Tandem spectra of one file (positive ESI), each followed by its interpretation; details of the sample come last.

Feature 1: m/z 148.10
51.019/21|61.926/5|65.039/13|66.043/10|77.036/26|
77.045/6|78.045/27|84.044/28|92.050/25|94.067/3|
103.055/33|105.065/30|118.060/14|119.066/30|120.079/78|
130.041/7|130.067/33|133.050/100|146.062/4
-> Reads as inorganic or metal-containing ion. A better scan would help confirm this. It comes off at 2.3 min.

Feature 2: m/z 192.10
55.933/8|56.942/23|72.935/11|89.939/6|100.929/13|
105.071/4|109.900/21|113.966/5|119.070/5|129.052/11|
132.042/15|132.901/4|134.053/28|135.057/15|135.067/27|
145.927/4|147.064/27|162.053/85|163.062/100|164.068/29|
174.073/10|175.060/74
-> Reads as inorganic or metal-containing ion. A better scan would help confirm this. It comes off at 2.3 min.

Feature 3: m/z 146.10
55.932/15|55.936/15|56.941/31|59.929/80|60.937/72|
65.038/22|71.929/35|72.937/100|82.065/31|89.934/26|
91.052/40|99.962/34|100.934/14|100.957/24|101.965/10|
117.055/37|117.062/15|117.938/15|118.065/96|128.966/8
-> Reads as inorganic or metal-containing ion. A better scan would help confirm this. It comes off at 2.3 min.

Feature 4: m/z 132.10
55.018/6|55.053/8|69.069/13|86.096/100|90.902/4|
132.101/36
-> Unknown. It comes off at 2.3 min.

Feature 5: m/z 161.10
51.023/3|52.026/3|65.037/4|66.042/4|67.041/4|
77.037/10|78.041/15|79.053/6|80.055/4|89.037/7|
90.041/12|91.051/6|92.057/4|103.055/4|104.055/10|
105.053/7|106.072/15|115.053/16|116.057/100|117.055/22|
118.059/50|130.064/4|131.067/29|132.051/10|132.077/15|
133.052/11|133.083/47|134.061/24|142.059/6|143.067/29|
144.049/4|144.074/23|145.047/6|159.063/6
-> Reads as inorganic or metal-containing ion. A better scan would help confirm this. It comes off at 2.3 min.

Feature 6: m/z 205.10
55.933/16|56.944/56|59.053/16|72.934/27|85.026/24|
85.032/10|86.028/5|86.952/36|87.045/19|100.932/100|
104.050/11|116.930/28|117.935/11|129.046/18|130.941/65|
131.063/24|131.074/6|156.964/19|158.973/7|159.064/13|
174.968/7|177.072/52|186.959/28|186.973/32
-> Reads as inorganic or metal-containing ion. A better scan would help confirm this. It comes off at 2.3 min.

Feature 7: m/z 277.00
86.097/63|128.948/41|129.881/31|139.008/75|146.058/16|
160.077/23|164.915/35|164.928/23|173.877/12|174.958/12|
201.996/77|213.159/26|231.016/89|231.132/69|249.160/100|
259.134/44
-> Reads as inorganic or metal-containing ion. A better scan would help confirm this. It comes off at 2.3 min.

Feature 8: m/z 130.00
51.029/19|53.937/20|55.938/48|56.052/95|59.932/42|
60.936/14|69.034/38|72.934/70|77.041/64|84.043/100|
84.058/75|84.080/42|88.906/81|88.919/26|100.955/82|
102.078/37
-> Reads as inorganic or metal-containing ion. A better scan would help confirm this. It comes off at 2.3 min.

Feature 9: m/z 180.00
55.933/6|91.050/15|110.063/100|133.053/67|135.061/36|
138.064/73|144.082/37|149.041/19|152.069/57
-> Reads as inorganic or metal-containing ion. A better scan would help confirm this. It comes off at 2.3 min.

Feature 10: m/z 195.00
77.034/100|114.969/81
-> Reads as inorganic or metal-containing ion. A better scan would help confirm this. It comes off at 2.3 min.

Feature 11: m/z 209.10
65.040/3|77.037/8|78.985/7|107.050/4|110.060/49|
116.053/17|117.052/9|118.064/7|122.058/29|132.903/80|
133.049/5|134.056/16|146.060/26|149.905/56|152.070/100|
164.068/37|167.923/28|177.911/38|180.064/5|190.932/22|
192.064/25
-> Reads as inorganic or metal-containing ion. A better scan would help confirm this. It comes off at 2.3 min.

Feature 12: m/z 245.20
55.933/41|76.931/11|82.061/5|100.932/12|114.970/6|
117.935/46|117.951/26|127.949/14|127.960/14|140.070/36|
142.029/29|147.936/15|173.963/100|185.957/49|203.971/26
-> Reads as inorganic or metal-containing ion. A better scan would help confirm this. It comes off at 2.3 min.

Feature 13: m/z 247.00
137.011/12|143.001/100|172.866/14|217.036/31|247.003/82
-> Reads as inorganic or metal-containing ion. A better scan would help confirm this. It comes off at 2.3 min.

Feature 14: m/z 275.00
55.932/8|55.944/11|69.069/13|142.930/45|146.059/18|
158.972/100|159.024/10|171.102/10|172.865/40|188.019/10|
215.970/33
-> Reads as inorganic or metal-containing ion. A better scan would help confirm this. It comes off at 2.3 min.

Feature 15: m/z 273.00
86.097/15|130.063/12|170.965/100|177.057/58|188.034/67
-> Reads as inorganic or metal-containing ion. A better scan would help confirm this. It comes off at 2.3 min.

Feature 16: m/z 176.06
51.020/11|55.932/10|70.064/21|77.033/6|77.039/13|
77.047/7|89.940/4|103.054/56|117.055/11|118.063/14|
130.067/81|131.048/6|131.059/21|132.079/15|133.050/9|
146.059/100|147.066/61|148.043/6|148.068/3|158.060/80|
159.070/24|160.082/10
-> Reads as inorganic or metal-containing ion. A better scan would help confirm this. It comes off at 2.3 min.

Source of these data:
Source: Mus musculus
Mass spectrometer: ABI Sciex 5600 TripleTOF
Run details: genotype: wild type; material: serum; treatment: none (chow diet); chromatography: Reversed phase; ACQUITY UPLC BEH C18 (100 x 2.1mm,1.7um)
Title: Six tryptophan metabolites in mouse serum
